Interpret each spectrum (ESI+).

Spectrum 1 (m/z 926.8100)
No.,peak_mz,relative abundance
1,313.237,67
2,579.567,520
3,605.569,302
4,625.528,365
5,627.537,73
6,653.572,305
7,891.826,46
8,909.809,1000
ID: Composition C59H108NO6+; not identified further. A better scan would help confirm this. Elutes at 4149 s.

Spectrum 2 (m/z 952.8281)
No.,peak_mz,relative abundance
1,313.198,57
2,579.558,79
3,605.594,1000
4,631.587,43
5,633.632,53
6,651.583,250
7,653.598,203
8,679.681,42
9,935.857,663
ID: Best ion formula, uncertain: C61H110NO6+. A better scan would help confirm this. Elutes at 4153 s.

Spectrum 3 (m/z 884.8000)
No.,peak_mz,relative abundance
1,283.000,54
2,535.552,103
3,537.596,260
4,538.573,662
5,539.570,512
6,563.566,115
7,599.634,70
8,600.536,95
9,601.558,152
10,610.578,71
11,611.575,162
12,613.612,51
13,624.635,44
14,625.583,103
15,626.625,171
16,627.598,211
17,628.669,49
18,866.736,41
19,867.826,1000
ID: Best ion formula, uncertain: C57H106NO5+. Another ion of the same compound would help confirm this. Elutes at 4154 s.

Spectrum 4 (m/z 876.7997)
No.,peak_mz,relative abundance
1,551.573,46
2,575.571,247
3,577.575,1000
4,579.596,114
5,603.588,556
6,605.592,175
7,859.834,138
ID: Composition C55H106NO6+; not identified further. A better scan would help confirm this. Elutes at 4156 s.

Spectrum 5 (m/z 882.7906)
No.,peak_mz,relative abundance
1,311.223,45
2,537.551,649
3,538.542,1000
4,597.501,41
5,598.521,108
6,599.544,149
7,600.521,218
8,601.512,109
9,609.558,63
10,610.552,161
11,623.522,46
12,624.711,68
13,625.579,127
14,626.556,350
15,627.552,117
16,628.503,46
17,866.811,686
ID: Best ion formula, uncertain: C57H104NO5+. A better scan would help confirm this. Elutes at 4156 s.

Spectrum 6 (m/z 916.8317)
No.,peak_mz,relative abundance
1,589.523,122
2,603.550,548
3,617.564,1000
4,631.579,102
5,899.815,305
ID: Composition C58H110NO6+; not identified further. A better scan would help confirm this. Elutes at 4160 s.

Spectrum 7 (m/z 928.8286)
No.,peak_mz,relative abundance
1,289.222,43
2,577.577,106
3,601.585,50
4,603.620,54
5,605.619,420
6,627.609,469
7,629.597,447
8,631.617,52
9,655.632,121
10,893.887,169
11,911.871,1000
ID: Best ion formula, uncertain: C59H110NO6+. Elutes at 4163 s.

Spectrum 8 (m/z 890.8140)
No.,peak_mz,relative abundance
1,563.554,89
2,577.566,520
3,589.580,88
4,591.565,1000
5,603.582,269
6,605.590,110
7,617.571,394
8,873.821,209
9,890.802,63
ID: Best ion formula, uncertain: C56H108NO6+. Elutes at 4164 s.

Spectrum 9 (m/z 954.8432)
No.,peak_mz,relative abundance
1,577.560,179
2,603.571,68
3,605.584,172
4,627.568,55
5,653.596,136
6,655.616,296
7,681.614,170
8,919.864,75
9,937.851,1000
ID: Composition C61H112NO6+; not identified further. A better scan would help confirm this. Elutes at 4166 s.

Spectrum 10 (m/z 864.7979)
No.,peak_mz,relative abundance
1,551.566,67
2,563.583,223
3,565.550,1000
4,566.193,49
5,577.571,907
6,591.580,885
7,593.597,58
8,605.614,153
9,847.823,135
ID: Composition C54H106NO6+; not identified further. A better scan would help confirm this. Elutes at 4167 s.

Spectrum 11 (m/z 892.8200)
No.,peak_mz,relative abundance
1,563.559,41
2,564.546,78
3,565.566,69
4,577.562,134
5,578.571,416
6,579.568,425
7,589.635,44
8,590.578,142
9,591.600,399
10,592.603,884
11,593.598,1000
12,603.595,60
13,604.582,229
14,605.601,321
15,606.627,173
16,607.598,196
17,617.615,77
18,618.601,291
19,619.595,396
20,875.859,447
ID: Best ion formula, uncertain: C56H108NO6+. The selected precursor is its M+2 isotope peak. Elutes at 4170 s.

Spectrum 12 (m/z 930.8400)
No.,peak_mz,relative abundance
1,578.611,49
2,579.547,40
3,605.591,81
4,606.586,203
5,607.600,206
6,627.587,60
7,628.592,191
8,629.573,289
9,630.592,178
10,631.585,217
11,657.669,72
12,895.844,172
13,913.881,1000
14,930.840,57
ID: Best ion formula, uncertain: C59H110NO6+. The selected precursor is its M+2 isotope peak. Elutes at 4171 s.

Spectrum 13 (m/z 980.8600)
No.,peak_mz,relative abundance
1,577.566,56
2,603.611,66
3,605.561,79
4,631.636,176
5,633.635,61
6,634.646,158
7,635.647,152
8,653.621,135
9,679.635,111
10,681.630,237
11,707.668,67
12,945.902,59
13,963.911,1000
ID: Best ion formula, uncertain: C63H114NO6+. Some main peaks are unassigned, so the spectrum may be mixed. Elutes at 4175 s.

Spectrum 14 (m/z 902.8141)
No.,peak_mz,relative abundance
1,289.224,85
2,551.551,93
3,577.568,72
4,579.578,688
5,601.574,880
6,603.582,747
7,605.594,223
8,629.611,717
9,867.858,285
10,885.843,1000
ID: Best ion formula, uncertain: C57H108NO6+. A better scan would help confirm this. Elutes at 4178 s.

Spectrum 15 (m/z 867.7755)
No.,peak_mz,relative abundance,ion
1,313.211,176,
2,369.268,41,
3,537.561,1000,C36H73O2+
4,567.563,41,
5,579.577,41,
6,593.574,65,
7,594.552,60,
8,611.579,513,
9,625.577,172,C39H77O5+
10,627.557,148,
11,639.615,44,
12,849.826,75,
ID: Best ion formula, uncertain: C57H103O5+. A better scan would help confirm this. Elutes at 4180 s.

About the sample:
Organism or sample type: Homo sapiens
Mass spectrometer: LTQ Orbitrap Velos
Preparation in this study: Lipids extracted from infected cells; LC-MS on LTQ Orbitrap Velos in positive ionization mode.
Sample metadata: time: 12 h post-infection; method: lipidomics, positive ionization, LTQ Orbitrap Velos; dose: MOI 5; material: cells; treatment: icSARS-CoV delta ORF6 mutant infection; strain: 2B4
Data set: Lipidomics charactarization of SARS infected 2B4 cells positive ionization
Tags: proteomics
